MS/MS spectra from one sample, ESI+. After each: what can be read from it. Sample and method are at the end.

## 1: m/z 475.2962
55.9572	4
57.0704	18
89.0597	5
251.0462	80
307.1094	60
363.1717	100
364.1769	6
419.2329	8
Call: Tentatively bis(2,4-ditert-butylphenyl) hydrogen phosphate, CC(C)(C)c1ccc(OP(=O)(O)Oc2ccc(C(C)(C)C)cc2C(C)(C)C)c(C(C)(C)C)c1 (C28H43O4P, [M+H]+). Class: Organic phosphoric acids and derivatives. It comes off at 7.6 min.
Assigned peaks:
- 363.1717 = C20H28O4P+
- 307.1094 = C16H20O4P+
- 251.0462 = C12H12O4P+
- 57.0704 = C4H9+
Candidates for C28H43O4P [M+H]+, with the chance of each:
- bis(2,4-ditert-butylphenyl) hydrogen phosphate, CC(C)(C)c1ccc(OP(=O)(O)Oc2ccc(C(C)(C)C)cc2C(C)(C)C)c(C(C)(C)C)c1: 58%
- other: 42%

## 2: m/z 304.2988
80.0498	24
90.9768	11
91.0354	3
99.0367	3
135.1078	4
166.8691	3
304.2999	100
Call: Best ion formula, uncertain: C21H38N+. Class: Pyridines and derivatives. It comes off at 7.6 min.
Assigned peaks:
- 304.2999 = C21H38N+ precursor
- 80.0498 = C5H6N+

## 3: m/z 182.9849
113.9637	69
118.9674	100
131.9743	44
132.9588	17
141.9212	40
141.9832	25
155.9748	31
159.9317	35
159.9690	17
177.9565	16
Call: Reads as inorganic or metal-containing ion. It comes off at 7.7 min.

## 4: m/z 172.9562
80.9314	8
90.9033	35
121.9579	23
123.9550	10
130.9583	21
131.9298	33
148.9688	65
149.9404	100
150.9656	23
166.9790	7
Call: Reads as inorganic or metal-containing ion. It comes off at 7.7 min.

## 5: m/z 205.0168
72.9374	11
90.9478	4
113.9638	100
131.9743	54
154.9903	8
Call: Reads as inorganic or metal-containing ion. It comes off at 7.7 min.

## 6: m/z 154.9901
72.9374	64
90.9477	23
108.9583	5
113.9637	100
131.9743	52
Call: Reads as inorganic or metal-containing ion. It comes off at 7.9 min.

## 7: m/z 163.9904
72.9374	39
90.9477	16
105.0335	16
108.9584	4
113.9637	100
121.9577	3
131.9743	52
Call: Reads as inorganic or metal-containing ion. It comes off at 7.9 min.

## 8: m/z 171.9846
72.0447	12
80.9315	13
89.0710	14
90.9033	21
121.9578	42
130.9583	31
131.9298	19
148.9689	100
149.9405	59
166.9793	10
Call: Reads as inorganic or metal-containing ion. It comes off at 8.0 min.

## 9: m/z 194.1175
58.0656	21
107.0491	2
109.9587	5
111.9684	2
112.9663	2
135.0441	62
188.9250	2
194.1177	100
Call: Tentatively (4-carboxyphenyl)methyl-trimethylazanium, C[N+](C)(C)Cc1ccc(C(=O)O)cc1 or a related isomer (C11H16NO2, [M]+). It comes off at 8.0 min.
Assigned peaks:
- 194.1177 = C11H16NO2+ precursor
- 135.0441 = C8H7O2+ (C3H9N lost)
- 58.0656 = C3H8N+
Candidates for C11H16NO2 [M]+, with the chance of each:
- (4-carboxyphenyl)methyl-trimethylazanium, C[N+](C)(C)Cc1ccc(C(=O)O)cc1: 48%
- (3-carboxyphenyl)methyl-trimethylazanium, C[N+](C)(C)Cc1cccc(C(=O)O)c1: 6%
- other: 46%

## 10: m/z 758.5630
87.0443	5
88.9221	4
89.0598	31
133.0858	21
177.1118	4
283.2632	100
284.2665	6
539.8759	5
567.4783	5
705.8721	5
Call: Likely CCCCCCCCCCCCCCCC(=O)OCCOCCOCCOCCOCCOCCOCCOCCOCCOCCOCCO or a close isomer (C38H76O13, [M+NH4]+). Class: Fatty Acyls. It comes off at 8.1 min.
Assigned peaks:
- 283.2632 = C18H35O2+
- 177.1118 = C8H17O4+
- 133.0858 = C6H13O3+
- 89.0598 = C4H9O2+
- 87.0443 = C4H7O2+
Candidates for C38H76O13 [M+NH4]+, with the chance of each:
- CCCCCCCCCCCCCCCC(=O)OCCOCCOCCOCCOCCOCCOCCOCCOCCOCCOCCO: 71%
- other: 29%

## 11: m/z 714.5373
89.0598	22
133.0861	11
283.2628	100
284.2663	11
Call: Likely CCCCCCCCCCCCCCCC(=O)OCCOCCOCCOCCOCCOCCOCCOCCOCCOCCO or a close isomer (C36H72O12, [M+NH4]+). Class: Fatty Acyls. It comes off at 8.1 min.
Assigned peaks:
- 283.2628 = C18H35O2+
- 133.0861 = C6H13O3+
- 89.0598 = C4H9O2+
Candidates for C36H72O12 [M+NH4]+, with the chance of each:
- CCCCCCCCCCCCCCCC(=O)OCCOCCOCCOCCOCCOCCOCCOCCOCCOCCO: 73%
- other: 27%

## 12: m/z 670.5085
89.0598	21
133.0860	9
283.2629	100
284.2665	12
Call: Tentatively CCCCCCCCCCCCCCCC(=O)OCCOCCOCCOCCOCCOCCOCCOCCOCCO or a related isomer (C34H68O11, [M+NH4]+). Class: Fatty Acyls. It comes off at 8.1 min.
Assigned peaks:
- 283.2629 = C18H35O2+
- 133.0860 = C6H13O3+
- 89.0598 = C4H9O2+
Candidates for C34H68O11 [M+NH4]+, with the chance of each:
- CCCCCCCCCCCCCCCC(=O)OCCOCCOCCOCCOCCOCCOCCOCCOCCO: 69%
- other: 31%

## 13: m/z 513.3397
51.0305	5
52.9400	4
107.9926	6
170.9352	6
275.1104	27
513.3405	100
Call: Likely CCCCCCCCCCCCCCCC(=O)OCCOCCOCCOCCOCC(=O)O or a close isomer (C26H50O8, [M+Na]+). A better scan would help confirm this. It comes off at 8.2 min.
Assigned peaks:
- 513.3405 = C26H50NaO8+ precursor
- 275.1104 = C10H20NaO7+
Candidates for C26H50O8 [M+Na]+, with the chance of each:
- CCCCCCCCCCCCCCCC(=O)OCCOCCOCCOCCOCC(=O)O: 73%
- other: 27%

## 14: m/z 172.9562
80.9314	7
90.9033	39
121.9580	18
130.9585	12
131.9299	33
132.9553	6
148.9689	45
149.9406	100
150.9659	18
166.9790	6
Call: Reads as inorganic or metal-containing ion. It comes off at 8.2 min.

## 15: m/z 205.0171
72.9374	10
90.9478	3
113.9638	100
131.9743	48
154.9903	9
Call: Reads as inorganic or metal-containing ion. It comes off at 8.2 min.

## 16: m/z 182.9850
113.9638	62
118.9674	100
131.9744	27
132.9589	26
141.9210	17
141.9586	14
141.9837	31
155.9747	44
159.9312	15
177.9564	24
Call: Reads as inorganic or metal-containing ion. It comes off at 8.4 min.

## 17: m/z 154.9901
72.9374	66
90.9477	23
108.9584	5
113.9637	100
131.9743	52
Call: Reads as inorganic or metal-containing ion. It comes off at 8.4 min.

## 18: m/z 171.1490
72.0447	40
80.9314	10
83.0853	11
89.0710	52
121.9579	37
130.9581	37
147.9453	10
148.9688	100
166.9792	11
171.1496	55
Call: Ion formula C9H19N2O+; adduct and structure open. A better scan would help confirm this. Much of the strong signal is not assigned to this ion. It comes off at 8.4 min.

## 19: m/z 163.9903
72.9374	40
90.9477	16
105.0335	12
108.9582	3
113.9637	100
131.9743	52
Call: Reads as inorganic or metal-containing ion. It comes off at 8.5 min.

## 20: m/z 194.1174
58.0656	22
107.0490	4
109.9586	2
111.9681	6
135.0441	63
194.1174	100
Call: Tentatively (4-carboxyphenyl)methyl-trimethylazanium, C[N+](C)(C)Cc1ccc(C(=O)O)cc1 or a related isomer (C11H16NO2, [M]+). It comes off at 8.5 min.
Assigned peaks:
- 194.1174 = C11H16NO2+ precursor
- 135.0441 = C8H7O2+ (C3H9N lost)
- 107.0490 = C7H7O+ (C4H9NO lost)
- 58.0656 = C3H8N+
Candidates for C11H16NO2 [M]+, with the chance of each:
- (4-carboxyphenyl)methyl-trimethylazanium, C[N+](C)(C)Cc1ccc(C(=O)O)cc1: 49%
- (3-carboxyphenyl)methyl-trimethylazanium, C[N+](C)(C)Cc1cccc(C(=O)O)c1: 6%
- other: 45%

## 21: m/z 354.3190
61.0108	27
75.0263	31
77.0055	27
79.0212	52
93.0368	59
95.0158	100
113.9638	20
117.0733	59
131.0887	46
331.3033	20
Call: No formula scored well. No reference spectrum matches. It comes off at 8.6 min.

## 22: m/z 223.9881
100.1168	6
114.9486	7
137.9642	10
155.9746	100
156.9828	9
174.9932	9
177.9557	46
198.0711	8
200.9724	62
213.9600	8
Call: Reads as inorganic or metal-containing ion. It comes off at 8.6 min.

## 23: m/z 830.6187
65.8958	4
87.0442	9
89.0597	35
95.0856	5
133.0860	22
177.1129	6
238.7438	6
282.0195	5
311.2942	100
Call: Likely CCCCCCCCCCCCCCCCCC(=O)OCCOCCOCCOCCOCCOCCOCCOCCOCCOCCOCCOCCO or a close isomer (C42H84O14, [M+NH4]+). Class: Fatty Acyls. It comes off at 8.7 min.
Assigned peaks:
- 311.2942 = C20H39O2+
- 177.1129 = C8H17O4+
- 133.0860 = C6H13O3+
- 95.0856 = C7H11+
- 89.0597 = C4H9O2+
- 87.0442 = C4H7O2+
Candidates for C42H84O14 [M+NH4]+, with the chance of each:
- CCCCCCCCCCCCCCCCCC(=O)OCCOCCOCCOCCOCCOCCOCCOCCOCCOCCOCCOCCO: 72%
- other: 28%

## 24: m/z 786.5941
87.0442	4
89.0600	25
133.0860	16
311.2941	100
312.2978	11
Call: Tentatively CCCCCCCCCCCCCCCCCC(=O)OCCOCCOCCOCCOCCOCCOCCOCCOCCOCCOCCO or a related isomer (C40H80O13, [M+NH4]+). Class: Fatty Acyls. It comes off at 8.7 min.
Assigned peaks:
- 311.2941 = C20H39O2+
- 133.0860 = C6H13O3+
- 89.0600 = C4H9O2+
Candidates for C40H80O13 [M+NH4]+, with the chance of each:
- CCCCCCCCCCCCCCCCCC(=O)OCCOCCOCCOCCOCCOCCOCCOCCOCCOCCOCCO: 68%
- other: 32%

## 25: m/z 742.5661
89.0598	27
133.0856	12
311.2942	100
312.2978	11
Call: Tentatively CCCCCCCCCCCCCCCCCC(=O)OCCOCCOCCOCCOCCOCCOCCOCCOCCOCCO or a related isomer (C38H76O12, [M+NH4]+). Class: Fatty Acyls. It comes off at 8.8 min.
Assigned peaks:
- 311.2942 = C20H39O2+
- 133.0856 = C6H13O3+
- 89.0598 = C4H9O2+
Candidates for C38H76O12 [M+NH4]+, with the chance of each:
- CCCCCCCCCCCCCCCCCC(=O)OCCOCCOCCOCCOCCOCCOCCOCCOCCOCCO: 68%
- other: 32%

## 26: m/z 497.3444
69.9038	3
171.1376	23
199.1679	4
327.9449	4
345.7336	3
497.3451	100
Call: Likely 2-[2-[2-(2-octadecanoyloxyethoxy)ethoxy]ethoxy]acetic acid, CCCCCCCCCCCCCCCCCC(=O)OCCOCCOCCOCC(=O)O or a close isomer (C26H50O7, [M+Na]+). Class: Carboxylic acids and derivatives. Another ion of the same compound would help confirm this. It comes off at 8.8 min.
Assigned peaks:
- 497.3451 = C26H50NaO7+ precursor
- 171.1376 = C10H19O2+

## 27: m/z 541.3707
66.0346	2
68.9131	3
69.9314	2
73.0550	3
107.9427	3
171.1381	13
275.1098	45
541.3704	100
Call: Best ion formula, uncertain: C28H54NaO8+. It comes off at 8.8 min.
Assigned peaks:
- 541.3704 = C28H54NaO8+ precursor
- 275.1098 = C10H20NaO7+
- 171.1381 = C10H19O2+

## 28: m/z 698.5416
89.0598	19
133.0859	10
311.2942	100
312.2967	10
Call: Likely CCCCCCCCCCCCCCCCCC(=O)OCCOCCOCCOCCOCCOCCOCCOCCOCCO or a close isomer (C36H72O11, [M+NH4]+). Class: Fatty Acyls. It comes off at 8.8 min.
Assigned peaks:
- 311.2942 = C20H39O2+
- 133.0859 = C6H13O3+
- 89.0598 = C4H9O2+
Candidates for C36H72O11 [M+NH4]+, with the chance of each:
- CCCCCCCCCCCCCCCCCC(=O)OCCOCCOCCOCCOCCOCCOCCOCCOCCO: 74%
- other: 26%

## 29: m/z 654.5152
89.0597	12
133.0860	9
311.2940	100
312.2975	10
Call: Likely CCCCCCCCCCCCCCCCCC(=O)OCCOCCOCCOCCOCCOCCOCCOCCO or a close isomer (C34H68O10, [M+NH4]+). Class: Fatty Acyls. It comes off at 8.8 min.
Assigned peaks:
- 311.2940 = C20H39O2+
Candidates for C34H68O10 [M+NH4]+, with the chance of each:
- CCCCCCCCCCCCCCCCCC(=O)OCCOCCOCCOCCOCCOCCOCCOCCO: 74%
- other: 26%

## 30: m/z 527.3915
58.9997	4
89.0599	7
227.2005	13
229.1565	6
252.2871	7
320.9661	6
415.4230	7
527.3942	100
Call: Best ion formula, uncertain: C28H56NaO7+. It comes off at 8.9 min.
Assigned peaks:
- 527.3942 = C28H56NaO7+ precursor
- 227.2005 = C14H27O2+

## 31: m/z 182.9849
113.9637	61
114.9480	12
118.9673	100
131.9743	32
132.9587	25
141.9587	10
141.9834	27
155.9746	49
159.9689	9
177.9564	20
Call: Reads as inorganic or metal-containing ion. It comes off at 8.9 min.

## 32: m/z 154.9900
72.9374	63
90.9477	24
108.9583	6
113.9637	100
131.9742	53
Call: Reads as inorganic or metal-containing ion. It comes off at 8.9 min.

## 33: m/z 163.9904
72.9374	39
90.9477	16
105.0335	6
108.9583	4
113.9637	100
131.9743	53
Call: Reads as inorganic or metal-containing ion. It comes off at 9.0 min.

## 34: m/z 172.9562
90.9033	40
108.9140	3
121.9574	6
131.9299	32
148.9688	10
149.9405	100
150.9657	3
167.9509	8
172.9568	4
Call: Reads as inorganic or metal-containing ion. It comes off at 9.0 min.

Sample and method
Acquired on: Q Exactive
This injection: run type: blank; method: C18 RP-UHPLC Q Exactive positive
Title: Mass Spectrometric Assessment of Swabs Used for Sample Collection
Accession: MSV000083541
